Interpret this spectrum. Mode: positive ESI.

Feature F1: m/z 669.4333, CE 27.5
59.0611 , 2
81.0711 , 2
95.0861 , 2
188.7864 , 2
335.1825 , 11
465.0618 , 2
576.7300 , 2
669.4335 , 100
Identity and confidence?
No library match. Formula: undetermined. Fragments with one fitting formula: 95.0861 C7H11+, 59.0611 C2H7N2+.

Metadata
Study organism: Coptis chinensis
Acquired on: Q Exactive
Data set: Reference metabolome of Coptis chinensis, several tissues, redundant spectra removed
